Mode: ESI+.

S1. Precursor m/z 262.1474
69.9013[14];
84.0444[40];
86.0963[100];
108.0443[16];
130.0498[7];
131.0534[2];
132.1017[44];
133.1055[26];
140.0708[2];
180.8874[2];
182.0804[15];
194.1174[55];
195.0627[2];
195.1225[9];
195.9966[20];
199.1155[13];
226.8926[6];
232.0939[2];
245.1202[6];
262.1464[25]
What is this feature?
Losses from the precursor: C5H7NO3 to 133.1055. Small ions: 132.1017 C6H14NO2+, 86.0963 C5H12N+, 84.0444 C4H6NO+. Formula candidates: C12H24NO3S+ (60% of fragment height). Top candidate: [M+H]+ of C12H23NO3S. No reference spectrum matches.

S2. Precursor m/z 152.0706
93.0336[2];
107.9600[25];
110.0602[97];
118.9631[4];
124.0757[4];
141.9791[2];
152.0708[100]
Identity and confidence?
Losses from the precursor: C2H2O to 110.0602. [M+H]+ of C8H9NO2, probably Acetaminophen, CC(=O)Nc1ccc(O)cc1.
Structure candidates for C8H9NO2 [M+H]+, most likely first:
  Acetaminophen, CC(=O)Nc1ccc(O)cc1 (0.88)
  none of these (0.12)

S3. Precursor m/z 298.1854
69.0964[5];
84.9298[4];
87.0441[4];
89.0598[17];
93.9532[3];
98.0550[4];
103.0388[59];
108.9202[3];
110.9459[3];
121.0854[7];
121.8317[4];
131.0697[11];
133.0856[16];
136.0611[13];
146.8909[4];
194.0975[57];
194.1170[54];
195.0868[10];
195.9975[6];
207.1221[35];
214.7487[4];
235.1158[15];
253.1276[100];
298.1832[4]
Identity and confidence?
Losses from the precursor: C2H7N to 253.1276, C3H9NO2 to 207.1221. Tentative composition C12H28NO7+. This spectrum alone may not be enough to confirm it.

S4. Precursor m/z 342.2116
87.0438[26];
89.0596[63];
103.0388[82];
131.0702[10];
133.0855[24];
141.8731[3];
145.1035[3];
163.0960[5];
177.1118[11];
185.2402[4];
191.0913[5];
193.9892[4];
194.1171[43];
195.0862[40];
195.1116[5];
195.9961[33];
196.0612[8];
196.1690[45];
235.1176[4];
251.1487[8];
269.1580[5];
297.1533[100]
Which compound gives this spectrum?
Losses from the precursor: C2H7N to 297.1533. Small ions: 103.0388 C4H7O3+, 89.0596 C4H9O2+, 87.0438 C4H7O2+. Formula candidates: C14H32NO8+ (76% of fragment height). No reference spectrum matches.

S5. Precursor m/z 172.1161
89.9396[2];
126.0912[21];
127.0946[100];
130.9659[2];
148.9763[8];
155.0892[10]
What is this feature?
Losses from the precursor: NH3 to 155.0892, CH3NO to 127.0946. No confident formula. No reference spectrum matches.

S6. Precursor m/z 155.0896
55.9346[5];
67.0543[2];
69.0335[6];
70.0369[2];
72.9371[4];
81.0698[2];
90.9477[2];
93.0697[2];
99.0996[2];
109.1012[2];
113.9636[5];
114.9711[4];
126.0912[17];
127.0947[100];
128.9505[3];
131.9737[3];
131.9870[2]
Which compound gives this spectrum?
Losses from the precursor: CO to 127.0947. No confident formula. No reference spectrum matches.

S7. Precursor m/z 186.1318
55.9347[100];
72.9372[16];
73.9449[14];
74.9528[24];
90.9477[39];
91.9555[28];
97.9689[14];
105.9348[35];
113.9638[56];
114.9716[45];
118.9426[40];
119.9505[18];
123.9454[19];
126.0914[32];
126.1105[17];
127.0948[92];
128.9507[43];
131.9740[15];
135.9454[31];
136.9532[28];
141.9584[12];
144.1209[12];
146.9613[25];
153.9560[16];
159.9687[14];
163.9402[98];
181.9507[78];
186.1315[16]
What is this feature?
Losses from the precursor: C2H2O to 144.1209, C2H4O2 to 126.1105. No confident formula. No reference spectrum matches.

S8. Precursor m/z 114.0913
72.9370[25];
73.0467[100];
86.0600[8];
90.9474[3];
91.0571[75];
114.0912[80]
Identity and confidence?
Tentative composition C6H12NO+. This spectrum alone may not be enough to confirm it. Much of the strong signal is not assigned to this ion.

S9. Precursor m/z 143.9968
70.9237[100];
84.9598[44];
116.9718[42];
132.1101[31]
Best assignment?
Likely inorganic or metal-containing ion.

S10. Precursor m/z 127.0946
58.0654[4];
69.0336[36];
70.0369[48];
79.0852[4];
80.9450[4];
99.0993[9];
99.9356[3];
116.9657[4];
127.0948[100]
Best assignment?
Losses from the precursor: CO to 99.0993. Small ions: 58.0654 C3H8N+. No confident formula. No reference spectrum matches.

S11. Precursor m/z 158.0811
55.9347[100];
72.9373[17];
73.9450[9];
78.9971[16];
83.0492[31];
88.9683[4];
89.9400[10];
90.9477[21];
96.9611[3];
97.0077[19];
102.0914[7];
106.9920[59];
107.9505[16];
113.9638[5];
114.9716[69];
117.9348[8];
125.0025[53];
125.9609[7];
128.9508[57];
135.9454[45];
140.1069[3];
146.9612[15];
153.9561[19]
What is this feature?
Losses from the precursor: C2H5NO2 to 83.0492. Tentative composition C7H12NO3+. This spectrum alone may not be enough to confirm it. Much of the strong signal is not assigned to this ion.

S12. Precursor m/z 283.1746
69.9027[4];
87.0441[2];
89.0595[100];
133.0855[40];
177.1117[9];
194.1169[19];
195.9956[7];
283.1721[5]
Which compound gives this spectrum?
[M+H]+ of C12H26O7, probably Hexaethylene glycol, OCCOCCOCCOCCOCCOCCO. Class: Organooxygen compounds.
Structure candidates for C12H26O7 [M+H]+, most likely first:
  Hexaethylene glycol, OCCOCCOCCOCCOCCOCCO (0.82)
  none of these (0.18)

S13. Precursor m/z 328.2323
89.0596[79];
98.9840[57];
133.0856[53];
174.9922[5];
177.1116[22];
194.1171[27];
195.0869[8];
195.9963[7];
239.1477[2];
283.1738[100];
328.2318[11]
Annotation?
Losses from the precursor: C2H7N to 283.1738. Tentative composition C14H34NO7+.

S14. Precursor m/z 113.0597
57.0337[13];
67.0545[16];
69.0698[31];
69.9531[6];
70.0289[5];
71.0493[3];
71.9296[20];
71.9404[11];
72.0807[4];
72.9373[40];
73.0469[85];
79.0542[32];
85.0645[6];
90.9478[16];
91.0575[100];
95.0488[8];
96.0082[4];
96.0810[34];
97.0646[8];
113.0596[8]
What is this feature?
Losses from the precursor: CO2 to 69.0698, CH2O2 to 67.0545. C6H9O2+; most likely C6H8O2 as [M+H]+. No structure assigned. Much of the strong signal is not assigned to this ion.

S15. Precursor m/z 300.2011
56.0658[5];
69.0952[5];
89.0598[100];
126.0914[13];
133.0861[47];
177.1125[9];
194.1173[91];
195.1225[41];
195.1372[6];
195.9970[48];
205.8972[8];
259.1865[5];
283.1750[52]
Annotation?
Losses from the precursor: NH3 to 283.1750. [M+NH4]+ of C12H26O7; a weak lead is Hexaethylene glycol, OCCOCCOCCOCCOCCOCCO or something close to it.
Structure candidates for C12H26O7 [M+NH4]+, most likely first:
  Hexaethylene glycol, OCCOCCOCCOCCOCCOCCO (0.34)
  none of these (0.66)

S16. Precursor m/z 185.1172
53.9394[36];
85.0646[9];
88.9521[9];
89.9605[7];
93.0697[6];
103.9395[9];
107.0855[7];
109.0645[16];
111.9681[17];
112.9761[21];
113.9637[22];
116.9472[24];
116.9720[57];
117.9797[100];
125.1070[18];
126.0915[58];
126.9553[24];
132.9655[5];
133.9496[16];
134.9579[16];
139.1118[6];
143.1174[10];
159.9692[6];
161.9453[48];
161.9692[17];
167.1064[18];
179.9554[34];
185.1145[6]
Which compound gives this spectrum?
Losses from the precursor: H2O to 167.1064. Tentative composition C10H17O3+. This spectrum alone may not be enough to confirm it. Much of the strong signal is not assigned to this ion.

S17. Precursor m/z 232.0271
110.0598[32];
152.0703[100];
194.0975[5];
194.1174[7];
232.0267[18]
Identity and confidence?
Losses from the precursor: SO3 to 152.0703. Tentatively Paracetamol sulfate, CC(=O)Nc1ccc(OS(=O)(=O)O)cc1 (C8H9NO5S, [M+H]+).
Structure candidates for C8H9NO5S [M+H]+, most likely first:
  Paracetamol sulfate, CC(=O)Nc1ccc(OS(=O)(=O)O)cc1 (0.64)
  none of these (0.36)

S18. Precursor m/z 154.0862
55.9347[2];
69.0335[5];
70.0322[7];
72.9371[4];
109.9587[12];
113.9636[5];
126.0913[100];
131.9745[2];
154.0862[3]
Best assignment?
Losses from the precursor: CO to 126.0913. [M+H-H2O]+ of C8H13NO3, probably Levetiracetam acid, CCC(C(=O)O)N1CCCC1=O.
Structure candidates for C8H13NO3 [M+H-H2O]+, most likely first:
  Levetiracetam acid, CCC(C(=O)O)N1CCCC1=O (0.81)
  none of these (0.19)

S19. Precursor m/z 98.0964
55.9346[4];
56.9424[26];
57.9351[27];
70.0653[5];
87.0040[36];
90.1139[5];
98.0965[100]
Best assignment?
Losses from the precursor: C2H4 to 70.0653. Tentative composition C6H12N+.
